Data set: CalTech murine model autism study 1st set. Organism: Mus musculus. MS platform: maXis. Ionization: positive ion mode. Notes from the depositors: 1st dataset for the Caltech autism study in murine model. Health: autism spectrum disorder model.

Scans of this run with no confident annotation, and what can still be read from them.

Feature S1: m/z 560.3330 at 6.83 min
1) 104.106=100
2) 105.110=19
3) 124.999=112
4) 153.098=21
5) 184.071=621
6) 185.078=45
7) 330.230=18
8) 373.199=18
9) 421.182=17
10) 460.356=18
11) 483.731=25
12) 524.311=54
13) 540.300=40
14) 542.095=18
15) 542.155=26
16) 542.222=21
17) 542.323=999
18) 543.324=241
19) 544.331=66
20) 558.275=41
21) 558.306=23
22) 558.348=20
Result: Probably LPC 20:4;O, C28H50NO8P, as [M+H]+.
Assigned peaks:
- m/z 542.323 C28H49NO7P+ (loss of H2O)
- m/z 524.311 C28H47NO6P+ (loss of 2 H2O)
- m/z 185.078 C9H13O4+
- m/z 184.071 C5H15NO4P+
- m/z 124.999 C2H6O4P+
- m/z 104.106 C5H14NO+

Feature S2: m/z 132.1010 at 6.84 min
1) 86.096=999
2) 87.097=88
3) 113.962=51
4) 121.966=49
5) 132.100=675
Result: [M+H]+ of C6H13NO2; probably Leucine, CC(C)CC(N)C(=O)O or a near isomer. Likely class: Carboxylic acids and derivatives.
Ranked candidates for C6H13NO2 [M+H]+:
- 71% Leucine, CC(C)CC(N)C(=O)O
- 5% Isoleucine, CCC(C)C(N)C(=O)O
- 24% not listed
Assigned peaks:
- m/z 132.100 C6H14NO2+ precursor
- m/z 86.096 C5H12N+ (loss of CH2O2)

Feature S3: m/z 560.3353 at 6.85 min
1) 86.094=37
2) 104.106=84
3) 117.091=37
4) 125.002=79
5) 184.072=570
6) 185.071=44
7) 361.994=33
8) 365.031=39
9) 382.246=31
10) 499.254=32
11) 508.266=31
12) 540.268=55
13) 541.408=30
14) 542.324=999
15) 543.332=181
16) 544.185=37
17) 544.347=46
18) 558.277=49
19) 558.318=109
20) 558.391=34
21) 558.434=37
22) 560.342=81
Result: Probably LPC 20:4;O, C28H50NO8P, as [M+H]+.
Assigned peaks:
- m/z 542.324 C28H49NO7P+ (loss of H2O)
- m/z 184.072 C5H15NO4P+
- m/z 104.106 C5H14NO+

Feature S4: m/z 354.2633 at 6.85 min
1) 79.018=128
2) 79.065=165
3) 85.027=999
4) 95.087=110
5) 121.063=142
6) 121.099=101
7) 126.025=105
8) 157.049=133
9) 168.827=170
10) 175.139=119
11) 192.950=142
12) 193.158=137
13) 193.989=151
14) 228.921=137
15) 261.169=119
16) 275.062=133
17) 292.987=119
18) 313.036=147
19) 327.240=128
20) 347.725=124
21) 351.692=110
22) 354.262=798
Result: Tentative composition C20H36NO4+.

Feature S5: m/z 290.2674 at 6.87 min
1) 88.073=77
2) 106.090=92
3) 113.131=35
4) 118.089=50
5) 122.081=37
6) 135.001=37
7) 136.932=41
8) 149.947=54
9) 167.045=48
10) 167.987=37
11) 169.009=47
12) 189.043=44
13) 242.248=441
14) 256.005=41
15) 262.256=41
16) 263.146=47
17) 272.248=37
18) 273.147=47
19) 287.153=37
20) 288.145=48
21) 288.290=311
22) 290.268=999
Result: Tentative composition C16H36NO3+.

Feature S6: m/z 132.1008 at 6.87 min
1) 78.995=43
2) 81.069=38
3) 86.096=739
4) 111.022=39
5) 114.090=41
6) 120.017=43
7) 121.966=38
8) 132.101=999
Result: Tentatively Leucine, CC(C)CC(N)C(=O)O or a related isomer (C6H13NO2, [M+H]+). Likely class: Carboxylic acids and derivatives.
Ranked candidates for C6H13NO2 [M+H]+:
- 70% Leucine, CC(C)CC(N)C(=O)O
- 5% Isoleucine, CCC(C)C(N)C(=O)O
- 25% not listed
Assigned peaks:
- m/z 132.101 C6H14NO2+ precursor
- m/z 114.090 C6H12NO+ (loss of H2O)
- m/z 86.096 C5H12N+ (loss of CH2O2)

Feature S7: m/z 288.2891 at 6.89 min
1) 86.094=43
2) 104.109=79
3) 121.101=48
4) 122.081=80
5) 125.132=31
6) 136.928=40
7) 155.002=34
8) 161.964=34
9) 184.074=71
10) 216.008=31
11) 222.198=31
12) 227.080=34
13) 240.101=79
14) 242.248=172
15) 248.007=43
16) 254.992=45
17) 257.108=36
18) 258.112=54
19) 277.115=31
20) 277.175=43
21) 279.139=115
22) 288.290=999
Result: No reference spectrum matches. No confident formula. Mass differences fit C2H6O to 242.248. By mass alone: 86.094 C5H12N+.

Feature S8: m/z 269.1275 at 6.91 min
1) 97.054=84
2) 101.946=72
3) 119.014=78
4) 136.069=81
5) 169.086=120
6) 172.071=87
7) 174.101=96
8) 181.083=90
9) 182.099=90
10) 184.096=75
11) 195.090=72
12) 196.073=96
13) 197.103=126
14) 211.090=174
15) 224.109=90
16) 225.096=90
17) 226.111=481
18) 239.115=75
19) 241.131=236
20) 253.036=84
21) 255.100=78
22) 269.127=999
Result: Likely formula C16H16N2O2 ([M+H]+, ion C16H17N2O2+).

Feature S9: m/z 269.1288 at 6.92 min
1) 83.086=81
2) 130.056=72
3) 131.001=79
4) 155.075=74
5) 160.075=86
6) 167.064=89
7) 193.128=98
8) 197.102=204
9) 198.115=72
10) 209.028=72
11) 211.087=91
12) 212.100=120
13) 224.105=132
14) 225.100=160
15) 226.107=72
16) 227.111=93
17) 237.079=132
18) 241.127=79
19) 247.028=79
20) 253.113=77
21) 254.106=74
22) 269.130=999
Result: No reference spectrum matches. No confident formula. Mass differences fit CH3NO to 224.105. By mass alone: 83.086 C6H11+.

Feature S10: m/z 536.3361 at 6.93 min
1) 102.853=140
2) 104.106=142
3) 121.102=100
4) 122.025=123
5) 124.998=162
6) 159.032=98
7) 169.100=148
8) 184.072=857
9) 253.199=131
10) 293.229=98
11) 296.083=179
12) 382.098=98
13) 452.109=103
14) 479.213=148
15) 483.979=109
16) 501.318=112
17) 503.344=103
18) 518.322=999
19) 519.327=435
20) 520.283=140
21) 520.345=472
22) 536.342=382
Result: Probably PC 18:1, C26H50NO8P, as [M+H]+. This scan alone may not settle the call.
Assigned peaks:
- m/z 518.322 C26H49NO7P+ (loss of H2O)
- m/z 293.229 C15H33O5+
- m/z 184.072 C5H15NO4P+
- m/z 169.100 C13H13+
- m/z 124.998 C2H6O4P+
- m/z 104.106 C5H14NO+

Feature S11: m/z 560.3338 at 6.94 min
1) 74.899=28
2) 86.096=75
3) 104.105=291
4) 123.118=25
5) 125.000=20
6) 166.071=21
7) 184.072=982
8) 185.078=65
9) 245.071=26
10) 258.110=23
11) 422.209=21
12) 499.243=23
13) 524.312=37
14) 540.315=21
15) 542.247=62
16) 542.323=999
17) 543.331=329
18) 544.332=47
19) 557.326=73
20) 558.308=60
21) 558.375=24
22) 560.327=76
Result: Probably LPC 20:4;O, C28H50NO8P, as [M+H]+.
Assigned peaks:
- m/z 560.327 C28H51NO8P+ precursor
- m/z 542.323 C28H49NO7P+ (loss of H2O)
- m/z 184.072 C5H15NO4P+
- m/z 104.105 C5H14NO+
- m/z 86.096 C5H12N+

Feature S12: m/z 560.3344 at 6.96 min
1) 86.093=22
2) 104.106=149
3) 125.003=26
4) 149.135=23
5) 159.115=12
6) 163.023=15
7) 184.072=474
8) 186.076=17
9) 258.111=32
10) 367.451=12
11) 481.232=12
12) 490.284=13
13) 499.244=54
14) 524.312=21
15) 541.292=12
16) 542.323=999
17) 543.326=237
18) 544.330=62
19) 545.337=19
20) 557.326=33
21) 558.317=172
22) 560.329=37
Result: Probably LPC 20:4;O, C28H50NO8P, as [M+H]+.
Assigned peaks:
- m/z 560.329 C28H51NO8P+ precursor
- m/z 542.323 C28H49NO7P+ (loss of H2O)
- m/z 184.072 C5H15NO4P+
- m/z 104.106 C5H14NO+

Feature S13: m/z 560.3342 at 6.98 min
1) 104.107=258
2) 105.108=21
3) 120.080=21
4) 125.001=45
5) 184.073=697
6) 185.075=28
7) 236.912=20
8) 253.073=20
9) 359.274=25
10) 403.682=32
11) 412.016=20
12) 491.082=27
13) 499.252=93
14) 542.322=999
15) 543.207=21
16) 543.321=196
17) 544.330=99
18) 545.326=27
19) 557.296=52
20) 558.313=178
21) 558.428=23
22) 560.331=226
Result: Probably LPC 20:4;O, C28H50NO8P, as [M+H]+.
Assigned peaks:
- m/z 560.331 C28H51NO8P+ precursor
- m/z 542.322 C28H49NO7P+ (loss of H2O)
- m/z 104.107 C5H14NO+

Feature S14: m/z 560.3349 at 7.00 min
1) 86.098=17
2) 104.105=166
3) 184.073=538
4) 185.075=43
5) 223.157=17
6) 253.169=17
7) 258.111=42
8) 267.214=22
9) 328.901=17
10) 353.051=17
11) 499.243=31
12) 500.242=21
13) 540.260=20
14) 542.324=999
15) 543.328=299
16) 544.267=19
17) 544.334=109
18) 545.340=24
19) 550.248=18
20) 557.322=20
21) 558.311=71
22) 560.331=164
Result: Probably LPC 20:4;O, C28H50NO8P, as [M+H]+.
Assigned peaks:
- m/z 560.331 C28H51NO8P+ precursor
- m/z 542.324 C28H49NO7P+ (loss of H2O)
- m/z 258.111 C15H16NO3+
- m/z 104.105 C5H14NO+

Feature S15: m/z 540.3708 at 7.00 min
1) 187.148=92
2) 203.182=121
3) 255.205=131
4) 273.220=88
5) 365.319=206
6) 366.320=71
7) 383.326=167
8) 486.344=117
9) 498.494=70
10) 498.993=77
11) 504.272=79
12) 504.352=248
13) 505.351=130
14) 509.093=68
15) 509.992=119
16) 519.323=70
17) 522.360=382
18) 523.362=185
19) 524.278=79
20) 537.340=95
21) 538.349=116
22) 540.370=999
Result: Composition C30H54NO5S+; not identified further. This scan alone may not settle the call.

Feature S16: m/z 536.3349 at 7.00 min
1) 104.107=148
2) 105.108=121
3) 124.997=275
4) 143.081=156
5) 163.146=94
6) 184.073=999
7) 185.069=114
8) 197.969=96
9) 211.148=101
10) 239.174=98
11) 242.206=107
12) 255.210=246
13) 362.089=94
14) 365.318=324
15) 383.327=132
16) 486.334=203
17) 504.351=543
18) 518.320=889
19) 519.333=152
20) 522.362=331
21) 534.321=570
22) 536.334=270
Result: Probably PC 18:1, C26H50NO8P, as [M+H]+. This scan alone may not settle the call.
Assigned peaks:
- m/z 536.334 C26H51NO8P+ precursor
- m/z 518.320 C26H49NO7P+ (loss of H2O)
- m/z 255.210 C19H27+
- m/z 239.174 C11H28O3P+
- m/z 211.148 C16H19+
- m/z 163.146 C12H19+
- m/z 104.107 C5H14NO+

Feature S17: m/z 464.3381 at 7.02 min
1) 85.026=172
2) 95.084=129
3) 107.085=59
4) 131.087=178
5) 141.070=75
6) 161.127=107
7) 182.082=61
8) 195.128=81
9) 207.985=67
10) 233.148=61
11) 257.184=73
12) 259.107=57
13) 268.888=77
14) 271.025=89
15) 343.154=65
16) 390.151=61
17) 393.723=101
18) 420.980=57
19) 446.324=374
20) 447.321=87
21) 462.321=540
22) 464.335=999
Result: Tentative composition C27H46NO5+. This scan alone may not settle the call.

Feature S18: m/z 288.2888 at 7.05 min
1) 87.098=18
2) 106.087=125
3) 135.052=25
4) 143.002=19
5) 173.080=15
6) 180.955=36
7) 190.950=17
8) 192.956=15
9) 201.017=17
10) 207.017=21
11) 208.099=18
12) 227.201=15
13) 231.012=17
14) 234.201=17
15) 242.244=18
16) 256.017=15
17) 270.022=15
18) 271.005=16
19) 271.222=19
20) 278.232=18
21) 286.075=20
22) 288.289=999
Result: Tentative composition C17H38NO2+.

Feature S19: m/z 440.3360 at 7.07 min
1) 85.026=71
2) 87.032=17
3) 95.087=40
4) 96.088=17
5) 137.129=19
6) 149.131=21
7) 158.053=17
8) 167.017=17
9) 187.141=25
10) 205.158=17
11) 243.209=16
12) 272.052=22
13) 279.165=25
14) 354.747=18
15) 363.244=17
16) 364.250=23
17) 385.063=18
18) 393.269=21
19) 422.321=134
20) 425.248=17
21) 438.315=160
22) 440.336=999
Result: Tentative composition C25H46NO5+.

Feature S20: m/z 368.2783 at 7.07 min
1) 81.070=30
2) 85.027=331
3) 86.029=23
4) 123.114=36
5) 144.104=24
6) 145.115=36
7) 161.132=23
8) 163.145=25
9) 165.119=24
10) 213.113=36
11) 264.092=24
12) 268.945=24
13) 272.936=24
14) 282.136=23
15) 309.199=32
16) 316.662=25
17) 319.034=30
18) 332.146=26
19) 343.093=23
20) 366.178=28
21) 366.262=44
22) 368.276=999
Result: Tentative composition C21H38NO4+. Likely class: Fatty Acyls.
Assigned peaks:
- m/z 368.276 C21H38NO4+ precursor
- m/z 161.132 C12H17+
- m/z 85.027 C4H5O2+
- m/z 81.070 C6H9+

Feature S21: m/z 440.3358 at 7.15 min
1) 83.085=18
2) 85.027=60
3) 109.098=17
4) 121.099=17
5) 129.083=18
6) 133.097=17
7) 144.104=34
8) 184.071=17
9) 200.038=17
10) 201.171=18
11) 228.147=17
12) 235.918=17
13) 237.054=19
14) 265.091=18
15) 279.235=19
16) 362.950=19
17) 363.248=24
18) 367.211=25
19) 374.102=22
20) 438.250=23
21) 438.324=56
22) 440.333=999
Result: Tentative composition C25H46NO5+. This scan alone may not settle the call.

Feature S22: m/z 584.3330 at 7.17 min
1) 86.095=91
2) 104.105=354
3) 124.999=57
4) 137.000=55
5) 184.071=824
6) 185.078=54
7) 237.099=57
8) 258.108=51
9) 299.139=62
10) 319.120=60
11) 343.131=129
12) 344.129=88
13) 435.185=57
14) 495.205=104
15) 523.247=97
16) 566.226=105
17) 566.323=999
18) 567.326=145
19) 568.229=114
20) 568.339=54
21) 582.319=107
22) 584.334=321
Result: Likely formula C30H50NO8P ([M+H]+, ion C30H51NO8P+). Likely class: Glycerophospholipids.
Assigned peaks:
- m/z 584.334 C30H51NO8P+ precursor
- m/z 566.323 C30H49NO7P+ (loss of H2O)
- m/z 343.131 C16H24O6P+
- m/z 185.078 C9H13O4+
- m/z 184.071 C5H15NO4P+
- m/z 137.000 C3H6O4P+
- m/z 124.999 C2H6O4P+
- m/z 104.105 C5H14NO+
- m/z 86.095 C5H12N+
